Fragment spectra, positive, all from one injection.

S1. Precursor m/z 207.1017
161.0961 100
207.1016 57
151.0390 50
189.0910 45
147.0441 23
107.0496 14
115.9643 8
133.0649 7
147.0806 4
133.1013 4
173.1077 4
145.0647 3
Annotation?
Small ions: 133.0649 C9H9O+, 107.0496 C7H7O+. No formula scored well. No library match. tR 4.2 min.

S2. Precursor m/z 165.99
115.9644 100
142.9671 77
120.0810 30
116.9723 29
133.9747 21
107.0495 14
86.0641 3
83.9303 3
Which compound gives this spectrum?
Reads as inorganic or metal-containing ion. Estimated probability 0.80. tR 4.2 min.

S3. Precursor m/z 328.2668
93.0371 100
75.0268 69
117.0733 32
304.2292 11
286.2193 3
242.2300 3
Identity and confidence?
No formula scored well. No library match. tR 4.2 min.

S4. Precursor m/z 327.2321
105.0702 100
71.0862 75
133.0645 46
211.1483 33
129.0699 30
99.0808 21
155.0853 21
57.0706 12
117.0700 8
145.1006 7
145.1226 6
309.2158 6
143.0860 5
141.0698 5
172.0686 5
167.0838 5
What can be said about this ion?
Small ions: 145.1226 C8H17O2+, 143.0860 C11H11+, 129.0699 C10H9+, 117.0700 C9H9+, 105.0702 C8H9+, 99.0808 C6H11O+, 71.0862 C5H11+, 57.0706 C4H9+. No formula scored well. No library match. tR 4.2 min.

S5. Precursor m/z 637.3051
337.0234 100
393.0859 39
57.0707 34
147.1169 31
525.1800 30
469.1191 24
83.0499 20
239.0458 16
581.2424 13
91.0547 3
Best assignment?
Small ions: 147.1169 C11H15+, 83.0499 C5H7O+. No formula scored well. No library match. tR 4.3 min.

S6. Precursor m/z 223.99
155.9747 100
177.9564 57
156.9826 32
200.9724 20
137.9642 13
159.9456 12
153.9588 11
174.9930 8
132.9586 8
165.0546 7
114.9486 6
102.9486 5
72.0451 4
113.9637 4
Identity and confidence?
Reads as inorganic or metal-containing ion. Estimated probability 0.80. tR 4.4 min.

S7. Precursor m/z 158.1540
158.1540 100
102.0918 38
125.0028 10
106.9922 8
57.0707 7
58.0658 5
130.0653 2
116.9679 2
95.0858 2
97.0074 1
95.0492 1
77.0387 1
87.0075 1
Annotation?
Small ions: 102.0918 C5H12NO+, 58.0658 C3H8N+. No formula scored well. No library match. tR 4.4 min.

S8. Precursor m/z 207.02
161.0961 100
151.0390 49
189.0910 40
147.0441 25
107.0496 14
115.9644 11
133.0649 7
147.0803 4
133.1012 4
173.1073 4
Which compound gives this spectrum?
Small ions: 107.0496 C7H7O+. No formula scored well. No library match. tR 4.4 min.

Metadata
Source: Penicillium sp.
Mass spectrometer: Q-Exactive Plus
Preparation in this study: Q-Exactive Plus, data-dependent MS2, positive mode.
Medium: potato dextrose broth, SPE-depleted
Method: Q-Exactive Plus, ddMS2, positive mode
Data set: Penicillium sp SPE DepletedMedia
